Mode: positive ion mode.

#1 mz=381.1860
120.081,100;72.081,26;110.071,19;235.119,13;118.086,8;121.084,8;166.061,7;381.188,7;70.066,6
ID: By mass alone: 120.081 C8H10N+, 118.086 C5H12NO2+, 110.071 C5H8N3+, 72.081 C4H10N+, 70.066 C4H8N+. Formula: undetermined. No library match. It comes off at 3.2 min.

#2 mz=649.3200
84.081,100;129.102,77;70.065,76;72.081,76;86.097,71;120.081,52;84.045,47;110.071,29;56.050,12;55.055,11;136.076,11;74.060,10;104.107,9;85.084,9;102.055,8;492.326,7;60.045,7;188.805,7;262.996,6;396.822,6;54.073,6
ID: By mass alone: 136.076 C8H10NO+, 129.102 C6H13N2O+, 120.081 C8H10N+, 110.071 C5H8N3+, 104.107 C5H14NO+, 102.055 C4H8NO2+, 86.097 C5H12N+, 84.081 C5H10N+, 84.045 C4H6NO+, 74.060 C3H8NO+, 72.081 C4H10N+, 70.065 C4H8N+, 60.045 C2H6NO+, 56.050 C3H6N+, 55.055 C4H7+. Formula: undetermined. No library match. It comes off at 3.3 min.

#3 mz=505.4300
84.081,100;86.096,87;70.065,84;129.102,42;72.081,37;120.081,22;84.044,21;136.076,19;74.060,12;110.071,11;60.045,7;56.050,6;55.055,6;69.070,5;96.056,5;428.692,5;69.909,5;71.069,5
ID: By mass alone: 136.076 C8H10NO+, 129.102 C6H13N2O+, 120.081 C8H10N+, 110.071 C5H8N3+, 96.056 C4H6N3+, 86.096 C5H12N+, 84.081 C5H10N+, 84.044 C4H6NO+, 74.060 C3H8NO+, 72.081 C4H10N+, 70.065 C4H8N+, 69.070 C5H9+, 60.045 C2H6NO+, 56.050 C3H6N+, 55.055 C4H7+. Formula: undetermined. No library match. It comes off at 3.3 min.

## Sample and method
Organism or sample type: Mus musculus
MS platform: Q Exactive
Preparation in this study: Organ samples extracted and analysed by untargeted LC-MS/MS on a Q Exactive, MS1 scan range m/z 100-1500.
Sex: female
Material: thymus
Project: ABX 3D Mouse Plates 22-28
Repository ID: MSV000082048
